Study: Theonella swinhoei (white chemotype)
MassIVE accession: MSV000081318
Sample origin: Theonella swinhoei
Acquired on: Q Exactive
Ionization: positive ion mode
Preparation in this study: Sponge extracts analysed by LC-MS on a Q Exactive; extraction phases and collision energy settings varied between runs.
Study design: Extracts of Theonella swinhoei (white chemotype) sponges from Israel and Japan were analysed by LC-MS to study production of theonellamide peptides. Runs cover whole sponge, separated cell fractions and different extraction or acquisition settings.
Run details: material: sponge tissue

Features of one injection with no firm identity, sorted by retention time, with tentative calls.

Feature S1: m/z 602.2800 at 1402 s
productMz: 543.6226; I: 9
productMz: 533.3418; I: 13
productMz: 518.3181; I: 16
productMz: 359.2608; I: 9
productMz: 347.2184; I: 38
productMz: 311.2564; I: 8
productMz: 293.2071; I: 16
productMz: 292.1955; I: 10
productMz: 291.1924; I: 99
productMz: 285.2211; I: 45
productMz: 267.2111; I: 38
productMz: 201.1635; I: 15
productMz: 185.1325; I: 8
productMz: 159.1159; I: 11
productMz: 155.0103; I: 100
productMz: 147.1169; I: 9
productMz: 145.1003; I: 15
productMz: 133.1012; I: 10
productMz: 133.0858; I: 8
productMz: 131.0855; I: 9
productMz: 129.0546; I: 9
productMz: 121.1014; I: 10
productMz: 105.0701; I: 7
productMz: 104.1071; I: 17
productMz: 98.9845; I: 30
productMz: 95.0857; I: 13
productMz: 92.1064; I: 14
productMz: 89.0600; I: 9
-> Small ions: 147.1169 C11H15+, 133.1012 C10H13+, 131.0855 C10H11+, 121.1014 C9H13+, 105.0701 C8H9+, 104.1071 C5H14NO+, 95.0857 C7H11+, 89.0600 C4H9O2+. Commonly read as 104.1071 (choline), though other structures fit.

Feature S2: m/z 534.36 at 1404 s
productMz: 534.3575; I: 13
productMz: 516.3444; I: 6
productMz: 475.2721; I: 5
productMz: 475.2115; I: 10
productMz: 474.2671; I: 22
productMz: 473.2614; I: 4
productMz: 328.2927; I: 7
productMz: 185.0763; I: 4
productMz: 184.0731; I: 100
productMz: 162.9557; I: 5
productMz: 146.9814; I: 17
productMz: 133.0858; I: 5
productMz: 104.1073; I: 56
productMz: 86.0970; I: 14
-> Small ions: 104.1073 C5H14NO+, 86.0970 C5H12N+. Commonly read as 104.1073 (choline), though other structures fit.

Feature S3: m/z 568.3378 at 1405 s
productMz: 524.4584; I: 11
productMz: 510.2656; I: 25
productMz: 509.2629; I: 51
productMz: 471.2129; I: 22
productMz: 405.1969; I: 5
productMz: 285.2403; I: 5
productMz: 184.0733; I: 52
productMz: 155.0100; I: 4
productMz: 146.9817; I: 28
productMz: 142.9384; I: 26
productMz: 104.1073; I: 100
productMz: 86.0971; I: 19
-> Small ions: 104.1073 C5H14NO+, 86.0971 C5H12N+. Commonly read as 104.1073 (choline), though other structures fit.

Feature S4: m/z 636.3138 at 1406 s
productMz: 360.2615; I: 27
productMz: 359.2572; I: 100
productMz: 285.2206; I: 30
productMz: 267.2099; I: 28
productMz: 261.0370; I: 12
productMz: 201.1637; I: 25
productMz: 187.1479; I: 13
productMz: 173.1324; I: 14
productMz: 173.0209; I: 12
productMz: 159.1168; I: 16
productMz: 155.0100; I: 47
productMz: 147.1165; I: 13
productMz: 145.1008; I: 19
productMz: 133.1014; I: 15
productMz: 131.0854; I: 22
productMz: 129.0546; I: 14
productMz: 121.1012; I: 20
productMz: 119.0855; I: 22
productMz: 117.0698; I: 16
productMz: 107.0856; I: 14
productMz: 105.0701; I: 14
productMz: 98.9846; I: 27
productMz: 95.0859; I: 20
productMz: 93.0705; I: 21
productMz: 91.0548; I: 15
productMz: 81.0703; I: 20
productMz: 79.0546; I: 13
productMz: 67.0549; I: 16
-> Small ions: 173.1324 C13H17+, 159.1168 C12H15+, 133.1014 C10H13+, 131.0854 C10H11+, 121.1012 C9H13+, 119.0855 C9H11+, 117.0698 C9H9+, 107.0856 C8H11+, 105.0701 C8H9+, 95.0859 C7H11+, 93.0705 C7H9+, 91.0548 C7H7+, 81.0703 C6H9+, 79.0546 C6H7+, 67.0549 C5H7+. Commonly read as 91.0548 (benzyl or tropylium), though other structures fit.

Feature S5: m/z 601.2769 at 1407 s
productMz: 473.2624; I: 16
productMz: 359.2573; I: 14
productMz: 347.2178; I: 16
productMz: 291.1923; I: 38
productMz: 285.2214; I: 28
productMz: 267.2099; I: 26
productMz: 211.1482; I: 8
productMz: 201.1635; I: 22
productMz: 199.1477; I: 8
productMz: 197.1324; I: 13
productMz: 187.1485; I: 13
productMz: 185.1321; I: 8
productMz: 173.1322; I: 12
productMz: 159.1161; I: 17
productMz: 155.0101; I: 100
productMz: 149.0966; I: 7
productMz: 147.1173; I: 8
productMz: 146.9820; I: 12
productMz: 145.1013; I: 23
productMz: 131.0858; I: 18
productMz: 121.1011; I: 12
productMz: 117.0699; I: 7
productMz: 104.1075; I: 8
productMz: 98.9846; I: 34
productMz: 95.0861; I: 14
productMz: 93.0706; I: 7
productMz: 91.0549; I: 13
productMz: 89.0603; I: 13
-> Small ions: 149.0966 C10H13O+, 147.1173 C11H15+, 145.1013 C11H13+, 131.0858 C10H11+, 121.1011 C9H13+, 117.0699 C9H9+, 104.1075 C5H14NO+, 95.0861 C7H11+, 93.0706 C7H9+, 91.0549 C7H7+, 89.0603 C4H9O2+.

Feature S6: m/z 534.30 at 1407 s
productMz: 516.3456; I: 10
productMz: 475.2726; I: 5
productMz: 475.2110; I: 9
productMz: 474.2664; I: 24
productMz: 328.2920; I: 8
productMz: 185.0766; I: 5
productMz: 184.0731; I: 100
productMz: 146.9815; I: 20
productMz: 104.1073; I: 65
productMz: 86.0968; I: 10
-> Small ions: 104.1073 C5H14NO+, 86.0968 C5H12N+. Commonly read as 104.1073 (choline), though other structures fit.

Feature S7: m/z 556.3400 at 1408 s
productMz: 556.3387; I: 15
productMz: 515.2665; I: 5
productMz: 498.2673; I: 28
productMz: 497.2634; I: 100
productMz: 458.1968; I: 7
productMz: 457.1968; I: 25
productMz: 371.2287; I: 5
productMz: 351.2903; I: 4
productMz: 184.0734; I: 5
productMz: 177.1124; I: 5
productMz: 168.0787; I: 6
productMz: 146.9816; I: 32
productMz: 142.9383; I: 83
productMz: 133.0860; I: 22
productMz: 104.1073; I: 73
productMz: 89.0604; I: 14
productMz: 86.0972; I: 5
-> Small ions: 104.1073 C5H14NO+, 89.0604 C4H9O2+, 86.0972 C5H12N+. Commonly read as 104.1073 (choline), though other structures fit.

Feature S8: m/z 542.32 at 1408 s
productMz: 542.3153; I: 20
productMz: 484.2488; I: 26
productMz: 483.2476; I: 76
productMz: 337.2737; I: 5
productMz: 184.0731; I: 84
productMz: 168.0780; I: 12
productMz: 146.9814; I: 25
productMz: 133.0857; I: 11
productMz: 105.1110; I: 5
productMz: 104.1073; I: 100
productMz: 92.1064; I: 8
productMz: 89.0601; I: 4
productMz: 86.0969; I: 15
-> Small ions: 104.1073 C5H14NO+, 86.0969 C5H12N+. Commonly read as 104.1073 (choline), though other structures fit.
